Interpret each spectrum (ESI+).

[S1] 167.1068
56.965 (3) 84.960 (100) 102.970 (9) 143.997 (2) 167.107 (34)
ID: Best ion formula, uncertain: C10H15O2+. Some main peaks are unassigned, so the spectrum may be mixed. Observed at 16.5 min.

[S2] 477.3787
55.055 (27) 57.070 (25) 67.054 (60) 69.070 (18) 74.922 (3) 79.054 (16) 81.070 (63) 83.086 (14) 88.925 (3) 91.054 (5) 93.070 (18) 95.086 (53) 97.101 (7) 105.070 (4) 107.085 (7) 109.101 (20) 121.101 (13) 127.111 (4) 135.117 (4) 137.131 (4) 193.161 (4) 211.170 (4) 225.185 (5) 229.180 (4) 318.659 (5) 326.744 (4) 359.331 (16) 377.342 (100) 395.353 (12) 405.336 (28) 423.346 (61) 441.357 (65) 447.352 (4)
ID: C26H53O7+; most likely C26H52O7 as [M+H]+. No structure assigned. Observed at 17.0 min.
Peak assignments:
  55.055 C4H7+
  57.070 C4H9+
  67.054 C5H7+
  69.070 C5H9+
  79.054 C6H7+
  81.070 C6H9+
  83.086 C6H11+
  91.054 C7H7+
  93.070 C7H9+
  95.086 C7H11+
  97.101 C7H13+
  105.070 C8H9+
  107.085 C8H11+
  109.101 C8H13+
  121.101 C9H13+
  127.111 C8H15O+
  225.185 C14H25O2+
  359.331 C25H43O+
  377.342 C25H45O2+
  395.353 C25H47O3+
  405.336 C26H45O3+
  441.357 C26H49O5+

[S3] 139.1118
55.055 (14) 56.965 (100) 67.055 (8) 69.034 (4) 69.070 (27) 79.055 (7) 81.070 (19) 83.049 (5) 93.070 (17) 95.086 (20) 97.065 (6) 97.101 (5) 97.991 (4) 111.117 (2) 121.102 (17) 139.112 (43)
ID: Composition C9H15O+; not identified further. Observed at 16.5 min.
Peak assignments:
  55.055 C4H7+
  67.055 C5H7+
  69.070 C5H9+
  79.055 C6H7+
  81.070 C6H9+
  83.049 C5H7O+
  93.070 C7H9+
  95.086 C7H11+
  97.065 C6H9O+
  97.101 C7H13+
  121.102 C9H13+
  139.112 precursor
Ranked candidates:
  Trans,cis-2,6-Nonadienal, CCC=CCCC=CC=O as [M+H]+ (10%)
  4-Hydroxynonenal, CCCCCC(O)C=CC=O as [M+H-H2O]+ (5%)
  2-prop-2-enylcyclohexan-1-one, C=CCC1CCCCC1=O as [M+H]+ (3%)
  other (82%)

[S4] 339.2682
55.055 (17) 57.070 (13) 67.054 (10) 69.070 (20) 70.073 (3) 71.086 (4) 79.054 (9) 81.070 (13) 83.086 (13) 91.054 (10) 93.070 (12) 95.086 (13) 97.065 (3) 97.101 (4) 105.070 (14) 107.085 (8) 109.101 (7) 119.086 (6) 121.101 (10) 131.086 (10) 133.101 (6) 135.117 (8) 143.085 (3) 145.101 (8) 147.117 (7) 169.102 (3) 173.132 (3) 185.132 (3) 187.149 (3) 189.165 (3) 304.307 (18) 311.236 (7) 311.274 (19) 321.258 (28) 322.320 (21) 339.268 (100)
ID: Best ion formula, uncertain: C24H35O+. Observed at 18.4 min.
Peak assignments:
  55.055 C4H7+
  57.070 C4H9+
  67.054 C5H7+
  69.070 C5H9+
  71.086 C5H11+
  79.054 C6H7+
  81.070 C6H9+
  83.086 C6H11+
  91.054 C7H7+
  93.070 C7H9+
  95.086 C7H11+
  97.065 C6H9O+
  97.101 C7H13+
  105.070 C8H9+
  107.085 C8H11+
  109.101 C8H13+
  119.086 C9H11+
  121.101 C9H13+
  131.086 C10H11+
  133.101 C10H13+
  135.117 C10H15+
  143.085 C11H11+
  145.101 C11H13+
  147.117 C11H15+
  169.102 C13H13+
  173.132 C13H17+
  185.132 C14H17+
  187.149 C14H19+
  189.165 C14H21+
  311.274 C23H35+
  321.258 C24H33+
  339.268 precursor

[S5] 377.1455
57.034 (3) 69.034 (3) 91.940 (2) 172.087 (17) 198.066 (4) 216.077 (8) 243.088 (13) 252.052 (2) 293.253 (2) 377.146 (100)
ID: Best ion formula, uncertain: C17H21N4O6+. This spectrum alone may not be enough to confirm it. Observed at 7.9 min.
Peak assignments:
  57.034 C3H5O+
  69.034 C4H5O+
  172.087 C10H10N3+
  198.066 C11H8N3O+
  216.077 C11H10N3O2+
  243.088 C12H11N4O2+
  252.052 C14H8N2O3+•
  377.146 precursor
Ranked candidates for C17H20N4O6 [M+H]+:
  Riboflavin, Cc1cc2nc3c(=O)[nH]c(=O)nc-3n(CC(O)C(O)C(O)CO)c2cc1C (38%)
  Cc1cc2nc3[nH]c(=O)n(CC(O)C(O)C(O)CO)c(=O)c3nc2cc1C (5%)
  Cc1cccc2c1nc1c(=O)n(C)c(=O)nc-1n2CC(O)C(O)C(O)CO (4%)
  other (53%)

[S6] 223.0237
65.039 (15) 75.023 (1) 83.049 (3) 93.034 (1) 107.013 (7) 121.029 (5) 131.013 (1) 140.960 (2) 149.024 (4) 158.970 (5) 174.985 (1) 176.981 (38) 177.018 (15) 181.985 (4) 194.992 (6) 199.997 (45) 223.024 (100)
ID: C10H7O6+; most likely C10H6O6 as [M+H]+. No structure assigned. Observed at 8.8 min.

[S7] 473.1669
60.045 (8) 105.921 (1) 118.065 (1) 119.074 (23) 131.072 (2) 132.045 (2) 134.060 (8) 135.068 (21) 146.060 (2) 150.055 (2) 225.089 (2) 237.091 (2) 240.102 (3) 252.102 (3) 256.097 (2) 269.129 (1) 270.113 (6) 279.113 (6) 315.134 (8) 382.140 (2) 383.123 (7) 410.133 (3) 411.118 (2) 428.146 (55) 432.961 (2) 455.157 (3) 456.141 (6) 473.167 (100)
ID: Best ion formula, uncertain: C22H25N4O8+. Observed at 5.7 min.
Peak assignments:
  60.045 C2H6NO+
  119.074 C8H9N+•
  134.060 C8H8NO+
  135.068 C8H9NO+•
  146.060 C9H8NO+
  150.055 C8H8NO2+
  240.102 C15H14NO2+
  252.102 C16H14NO2+
  270.113 C16H16NO3+
  279.113 C17H15N2O2+
  315.134 C17H19N2O4+
  428.146 C21H22N3O7+
  455.157 C22H23N4O7+
  456.141 C22H22N3O8+
  473.167 precursor
Ranked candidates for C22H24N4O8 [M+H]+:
  NC(=O)C(O)C1NC(=O)C(N)Cc2ccc(O)c(c2)Oc2cccc(c2)CC(C(=O)O)NC1=O (21%)
  NC(=O)C(O)C1N=C(O)C(N)Cc2ccc(O)c(c2)Oc2ccc(cc2)CC(C(=O)O)N=C1O (16%)
  other (63%)

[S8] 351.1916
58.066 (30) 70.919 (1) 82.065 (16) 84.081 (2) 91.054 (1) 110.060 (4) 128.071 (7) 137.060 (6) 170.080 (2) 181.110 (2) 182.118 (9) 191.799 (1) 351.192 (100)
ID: Ranked ion formulas (unconfirmed): C18H27N2O5+ (88% of fragment height). The first would be C18H26N2O5 as [M+H]+. Under C18H27N2O5+: main product ions: 182.118 C10H16NO2+, 137.060 C8H9O2+, 128.071 C6H10NO2+, 110.060 C6H8NO+, 91.054 C7H7+, 84.081 C5H10N+, 82.065 C5H8N+, 58.066 C3H8N+. Observed at 5.9 min.

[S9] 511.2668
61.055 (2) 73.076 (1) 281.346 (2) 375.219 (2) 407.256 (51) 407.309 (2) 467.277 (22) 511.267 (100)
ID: Best ion formula, uncertain: C28H40NaO7+. Observed at 18.4 min.
Peak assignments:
  407.256 C25H36NaO3+
  467.277 C27H40NaO5+
  511.267 precursor
Ranked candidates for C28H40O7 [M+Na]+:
  CC1OC2CC(OCC34CC5C(C)CCC5C5(C=O)CC3C=C(C(C)C)C54C(=O)O)OC(C)C2O1 (12%)
  other (88%)

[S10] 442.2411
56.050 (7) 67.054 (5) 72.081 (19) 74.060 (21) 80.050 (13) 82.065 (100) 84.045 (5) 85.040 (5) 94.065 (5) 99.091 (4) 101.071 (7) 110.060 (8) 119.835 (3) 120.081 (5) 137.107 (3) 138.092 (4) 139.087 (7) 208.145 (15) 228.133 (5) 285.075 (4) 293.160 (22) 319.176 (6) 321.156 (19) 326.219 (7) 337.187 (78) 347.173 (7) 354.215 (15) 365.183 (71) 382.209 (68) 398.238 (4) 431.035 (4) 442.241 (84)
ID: Small ions: 139.087 C7H11N2O+, 120.081 C8H10N+, 110.060 C6H8NO+, 101.071 C4H9N2O+, 84.045 C4H6NO+, 82.065 C5H8N+, 80.050 C5H6N+, 74.060 C3H8NO+, 72.081 C4H10N+, 67.054 C5H7+, 56.050 C3H6N+. Observed at 5.0 min.

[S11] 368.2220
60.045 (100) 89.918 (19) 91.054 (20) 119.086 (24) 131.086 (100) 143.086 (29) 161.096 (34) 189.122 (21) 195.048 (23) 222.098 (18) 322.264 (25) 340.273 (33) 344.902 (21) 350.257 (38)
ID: Best ion formula, uncertain: C23H30NO3+. Observed at 18.4 min.
Peak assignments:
  60.045 C2H6NO+
  91.054 C7H7+
  119.086 C9H11+
  131.086 C10H11+
  143.086 C11H11+
  161.096 C11H13O+

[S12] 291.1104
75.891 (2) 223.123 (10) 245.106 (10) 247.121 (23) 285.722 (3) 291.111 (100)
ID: C16H16N2NaO2+; most likely C16H16N2O2 as [M+Na]+. No structure assigned. Observed at 8.8 min.
Peak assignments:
  223.123 C15H15N2+
  245.106 C15H14N2Na+
  247.121 C15H16N2Na+
  291.111 precursor
Ranked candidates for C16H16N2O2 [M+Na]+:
  CC1(C)C2CCC1(C(=O)O)c1nc3ccccc3nc12 (13%)
  other (87%)

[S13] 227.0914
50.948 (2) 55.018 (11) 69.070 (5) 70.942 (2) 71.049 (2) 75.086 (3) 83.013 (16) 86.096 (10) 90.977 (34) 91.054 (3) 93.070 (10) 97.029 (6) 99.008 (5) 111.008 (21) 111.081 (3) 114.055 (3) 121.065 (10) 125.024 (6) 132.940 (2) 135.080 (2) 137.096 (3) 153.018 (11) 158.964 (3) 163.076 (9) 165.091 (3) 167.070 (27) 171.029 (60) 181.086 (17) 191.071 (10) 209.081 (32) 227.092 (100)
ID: Mass differences fit H2O to 209.081, CH2O2 to 181.086, C4H8 to 171.029, C2H4O2 to 167.070. Small ions: 171.029 C7H7O5+, 165.091 C10H13O2+, 125.024 C6H5O3+, 121.065 C8H9O+, 111.008 C5H3O3+, 99.008 C4H3O3+, 97.029 C5H5O2+, 93.070 C7H9+, 83.013 C4H3O2+, 69.070 C5H9+, 55.018 C3H3O+. Observed at 7.0 min.

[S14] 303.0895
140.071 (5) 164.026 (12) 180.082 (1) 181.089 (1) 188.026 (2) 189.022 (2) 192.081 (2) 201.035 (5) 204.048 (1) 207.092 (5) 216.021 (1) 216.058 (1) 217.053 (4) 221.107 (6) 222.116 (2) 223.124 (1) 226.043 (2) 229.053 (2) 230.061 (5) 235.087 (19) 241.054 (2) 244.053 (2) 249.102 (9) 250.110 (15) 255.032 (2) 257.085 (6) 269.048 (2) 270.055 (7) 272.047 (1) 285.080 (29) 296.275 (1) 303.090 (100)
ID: C16H16ClN2O2+; most likely C16H15ClN2O2 as [M+H]+. No structure assigned. This scan alone may not settle the call. Observed at 13.6 min.
Peak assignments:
  140.071 C7H10NO2+
  164.026 C9H7ClN+
  180.082 C13H10N+
  188.026 C11H7ClN+
  189.022 C10H6ClN2+
  192.081 C14H10N+
  201.035 C12H8ClN+•
  207.092 C14H11N2+
  216.021 C12H7ClNO+
  217.053 C12H10ClN2+
  221.107 C15H13N2+
  226.043 C14H9ClN+
  229.053 C13H10ClN2+
  230.061 C13H11ClN2+•
  235.087 C15H11N2O+
  244.053 C14H11ClNO+
  249.102 C16H13N2O+
  250.110 C16H14N2O+•
  255.032 C14H8ClN2O+
  257.085 C15H14ClN2+
  269.048 C15H10ClN2O+
  270.055 C15H11ClN2O+•
  272.047 C15H11ClNO2+
  285.080 C16H14ClN2O+
  303.090 precursor

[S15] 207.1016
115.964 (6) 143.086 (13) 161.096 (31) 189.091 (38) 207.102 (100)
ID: C12H15O3+; most likely C12H14O3 as [M+H]+. No structure assigned. Observed at 16.3 min.
Peak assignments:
  143.086 C11H11+
  161.096 C11H13O+
  189.091 C12H13O2+
  207.102 precursor
Ranked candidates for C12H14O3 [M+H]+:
  CCCCC1OC(=O)c2c(O)cccc21 (13%)
  4-(2,5-dimethylphenyl)-4-oxobutanoic acid, Cc1ccc(C)c(C(=O)CCC(=O)O)c1 (5%)
  other (82%)

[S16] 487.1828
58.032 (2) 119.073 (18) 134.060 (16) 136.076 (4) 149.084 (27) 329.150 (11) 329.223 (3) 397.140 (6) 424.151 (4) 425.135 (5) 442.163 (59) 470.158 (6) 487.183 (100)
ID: Best ion formula, uncertain: C23H27N4O8+. Likely class: Carboxylic acids and derivatives. Observed at 8.4 min.
Peak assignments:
  119.073 C8H9N+•
  134.060 C8H8NO+
  136.076 C8H10NO+
  149.084 C9H11NO+•
  329.150 C18H21N2O4+
  397.140 C21H21N2O6+
  424.151 C22H22N3O6+
  425.135 C22H21N2O7+
  442.163 C22H24N3O7+
  487.183 precursor
Ranked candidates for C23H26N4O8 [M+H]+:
  COc1ccc2cc1Oc1ccc(cc1)CC(C(=O)O)NC(=O)C(C(O)C(N)=O)NC(=O)C(N)C2 (16%)
  COc1ccc2cc1Oc1cccc(c1)CC(C(=O)O)NC(=O)C(C(O)C(N)=O)NC(=O)C(N)C2 (7%)
  other (77%)

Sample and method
Organism: Camellia sinensis
Mass spectrometer: Thermo Q-Exactive Focus
Study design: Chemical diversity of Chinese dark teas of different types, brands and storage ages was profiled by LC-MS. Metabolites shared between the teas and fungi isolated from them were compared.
This injection: material: dark tea leaves
Dataset: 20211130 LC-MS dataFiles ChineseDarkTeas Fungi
